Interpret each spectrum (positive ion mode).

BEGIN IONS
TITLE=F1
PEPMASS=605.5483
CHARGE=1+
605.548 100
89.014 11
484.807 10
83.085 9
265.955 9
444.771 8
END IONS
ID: The ion is C37H74NaO4+. This ion alone may not settle the call. tR 931 s.

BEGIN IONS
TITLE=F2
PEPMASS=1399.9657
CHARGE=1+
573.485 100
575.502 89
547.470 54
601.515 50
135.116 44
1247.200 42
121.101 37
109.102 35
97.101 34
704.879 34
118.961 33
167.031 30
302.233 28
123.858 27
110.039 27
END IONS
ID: Ion formula probably C77H141O17P2+. This scan alone may not settle the call. Some main peaks are unassigned, so the spectrum may be mixed. tR 938 s.

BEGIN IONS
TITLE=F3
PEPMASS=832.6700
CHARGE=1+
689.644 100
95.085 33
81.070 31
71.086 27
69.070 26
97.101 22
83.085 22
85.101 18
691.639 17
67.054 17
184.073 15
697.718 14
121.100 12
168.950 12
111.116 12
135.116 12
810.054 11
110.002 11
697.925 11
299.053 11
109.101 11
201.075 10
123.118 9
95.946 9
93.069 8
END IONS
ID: By mass alone: 135.116 C10H15+, 111.116 C8H15+, 109.101 C8H13+, 97.101 C7H13+, 95.085 C7H11+, 93.069 C7H9+, 85.101 C6H13+, 83.085 C6H11+, 81.070 C6H9+, 71.086 C5H11+, 69.070 C5H9+, 67.054 C5H7+. tR 938 s.

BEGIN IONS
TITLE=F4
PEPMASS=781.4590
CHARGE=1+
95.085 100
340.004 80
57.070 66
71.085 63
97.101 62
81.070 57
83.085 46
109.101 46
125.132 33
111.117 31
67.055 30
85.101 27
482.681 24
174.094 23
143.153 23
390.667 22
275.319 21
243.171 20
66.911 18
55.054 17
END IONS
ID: By mass alone: 125.132 C9H17+, 111.117 C8H15+, 109.101 C8H13+, 97.101 C7H13+, 95.085 C7H11+, 85.101 C6H13+, 83.085 C6H11+, 81.070 C6H9+, 71.085 C5H11+, 67.055 C5H7+, 57.070 C4H9+, 55.054 C4H7+. tR 946 s.

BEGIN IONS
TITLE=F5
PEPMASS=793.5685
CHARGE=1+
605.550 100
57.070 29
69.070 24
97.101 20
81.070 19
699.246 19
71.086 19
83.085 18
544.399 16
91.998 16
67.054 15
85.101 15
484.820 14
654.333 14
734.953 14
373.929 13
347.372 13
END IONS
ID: By mass alone: 97.101 C7H13+, 85.101 C6H13+, 83.085 C6H11+, 81.070 C6H9+, 71.086 C5H11+, 69.070 C5H9+, 67.054 C5H7+, 57.070 C4H9+. tR 946 s.

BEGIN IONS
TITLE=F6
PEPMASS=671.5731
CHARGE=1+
303.229 100 C18H32NaO2+
671.572 89 C45H76NaO2+ (precursor)
369.350 13
147.117 12 C11H15+
91.998 12
109.101 10 C8H13+
161.132 10 C12H17+
95.085 9 C7H11+
356.856 6
312.042 5
175.148 5 C13H19+
105.958 5
231.821 5
133.101 5 C10H13+
51.894 4
END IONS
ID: Tentatively the lipid CE 18:2 (C45H76O2, [M+Na]+). tR 948 s.

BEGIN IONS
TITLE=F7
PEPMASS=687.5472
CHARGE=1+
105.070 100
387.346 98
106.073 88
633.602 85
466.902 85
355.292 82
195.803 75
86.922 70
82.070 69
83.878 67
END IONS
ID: The ion is C45H76KO2+. This ion alone may not settle the call. Some main peaks are unassigned, so the spectrum may be mixed. tR 951 s.

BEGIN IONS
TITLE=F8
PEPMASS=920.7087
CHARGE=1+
146.981 100 C2H5NaO4P+
737.640 43
86.096 33 C5H12N+
715.658 12
861.626 10
95.085 10 C7H11+
215.011 10
355.889 9
83.085 9 C6H11+
89.070 7
81.070 7 C6H9+
END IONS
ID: Ion formula probably C52H100NNaO8P+. tR 956 s.

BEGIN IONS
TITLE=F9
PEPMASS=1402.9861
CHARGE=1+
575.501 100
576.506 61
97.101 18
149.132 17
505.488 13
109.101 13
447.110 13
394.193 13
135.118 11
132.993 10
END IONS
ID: Ion formula probably C77H143O17P2+. The selected precursor is its M+1 isotope peak. tR 972 s.

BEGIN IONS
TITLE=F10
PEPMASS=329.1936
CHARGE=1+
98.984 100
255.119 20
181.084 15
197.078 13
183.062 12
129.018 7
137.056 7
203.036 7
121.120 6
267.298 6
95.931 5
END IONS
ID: By mass alone: 129.018 C5H5O4+. Candidate ion formulas, none certain: C15H30NaO6+, score 0.08. The spectrum may be mixed. tR 978 s.

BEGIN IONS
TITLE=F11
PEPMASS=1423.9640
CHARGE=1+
274.969 100 C3H10NaO9P2+
575.503 87
256.958 22 C3H8NaO8P2+
176.992 11 C3H7NaO5P+
549.491 11
123.117 8 C9H15+
601.509 8
547.465 8
1223.470 6
575.421 6
849.447 6
762.214 6
1403.721 6
405.385 5
270.036 5
335.743 4
102.951 4
107.085 4 C8H11+
210.216 4
END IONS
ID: Ion formula probably C77H142NaO17P2+. tR 979 s.

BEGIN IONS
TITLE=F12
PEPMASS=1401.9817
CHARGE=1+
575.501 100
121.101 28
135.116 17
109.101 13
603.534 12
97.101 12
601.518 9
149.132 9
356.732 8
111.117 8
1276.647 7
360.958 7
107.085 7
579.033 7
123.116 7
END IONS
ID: Ion formula probably C77H143O17P2+. Some main peaks are unassigned, so the spectrum may be mixed. tR 979 s.

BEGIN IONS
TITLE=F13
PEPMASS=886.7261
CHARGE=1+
184.073 100 C5H15NO4P+
86.096 10 C5H12N+
174.511 6
106.992 5
115.606 5
95.553 4
END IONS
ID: Likely the lipid PC 43:1 (C51H100NO8P, [M+H]+). tR 986 s.

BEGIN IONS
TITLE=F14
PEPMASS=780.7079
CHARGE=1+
95.085 100 C7H11+
509.452 89
69.070 78 C5H9+
81.070 77 C6H9+
104.107 73
71.085 67 C5H11+
85.101 66 C6H13+
117.993 64
442.279 61
97.102 59 C7H13+
253.321 56
463.530 56
220.095 52
72.946 50
134.055 49
57.070 47 C4H9+
END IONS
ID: The ion is C48H94NO6+. Likely class: Glycerolipids. This scan alone may not settle the call. tR 988 s.

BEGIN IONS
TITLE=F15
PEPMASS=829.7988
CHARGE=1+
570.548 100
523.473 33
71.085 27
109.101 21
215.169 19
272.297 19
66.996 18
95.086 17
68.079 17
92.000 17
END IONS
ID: By mass alone: 109.101 C8H13+, 95.086 C7H11+, 71.085 C5H11+. tR 991 s.

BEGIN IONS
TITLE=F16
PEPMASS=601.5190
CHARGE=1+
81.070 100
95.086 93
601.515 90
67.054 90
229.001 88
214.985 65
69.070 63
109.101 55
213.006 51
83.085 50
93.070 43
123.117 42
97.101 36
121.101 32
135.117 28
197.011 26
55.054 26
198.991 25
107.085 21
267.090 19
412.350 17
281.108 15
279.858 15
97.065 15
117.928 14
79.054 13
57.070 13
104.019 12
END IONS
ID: By mass alone: 135.117 C10H15+, 123.117 C9H15+, 121.101 C9H13+, 109.101 C8H13+, 107.085 C8H11+, 97.101 C7H13+, 97.065 C6H9O+, 95.086 C7H11+, 93.070 C7H9+, 83.085 C6H11+, 81.070 C6H9+, 79.054 C6H7+, 69.070 C5H9+, 67.054 C5H7+, 57.070 C4H9+, 55.054 C4H7+. Candidate ion formulas, none certain: C39H69O4+, score 0.50. tR 995 s.

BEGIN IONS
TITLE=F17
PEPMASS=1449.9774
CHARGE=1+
274.968 100 C3H10NaO9P2+
575.503 34
601.519 32
256.958 17 C3H8NaO8P2+
176.992 9 C3H7NaO5P+
274.939 7
135.116 6 C10H15+
109.101 6 C8H13+
603.530 6
875.475 5
121.100 5 C9H13+
195.002 4 C3H9NaO6P+
1137.547 4
573.483 4
121.995 4
END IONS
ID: Ion formula probably C79H144NaO17P2+. tR 996 s.

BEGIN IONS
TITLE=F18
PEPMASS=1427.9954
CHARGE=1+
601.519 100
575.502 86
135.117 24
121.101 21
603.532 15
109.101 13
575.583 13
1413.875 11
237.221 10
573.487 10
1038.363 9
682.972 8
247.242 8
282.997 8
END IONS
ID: Ion formula probably C79H145O17P2+. Some main peaks are unassigned, so the spectrum may be mixed. tR 996 s.

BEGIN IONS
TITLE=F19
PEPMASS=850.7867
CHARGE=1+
577.518 100 C37H69O4+
95.086 56 C7H11+
551.498 55
83.085 41 C6H11+
71.085 39 C5H11+
239.237 36 C16H31O+
67.054 34 C5H7+
109.101 34 C8H13+
97.101 32 C7H13+
850.785 30 C53H104NO6+ (precursor)
466.248 29
85.101 25 C6H13+
69.070 23 C5H9+
749.764 23
533.387 22
72.088 22
444.979 21
553.444 21 C33H61O6+
131.891 21
263.720 19
321.701 19
174.107 19
121.001 17
END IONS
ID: Likely formula C53H100O6 ([M+NH4]+, ion C53H104NO6+). Likely class: Glycerolipids. tR 1006 s.

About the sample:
Species: Homo sapiens
MS platform: Thermo Q Exactive Orbitrap
Sample: method: reversed phase C18, positive mode; time: 24 hours; strain: A549; material: lung cancer cells; treatment: 13C3 serine tracer; genotype: wild type
Title: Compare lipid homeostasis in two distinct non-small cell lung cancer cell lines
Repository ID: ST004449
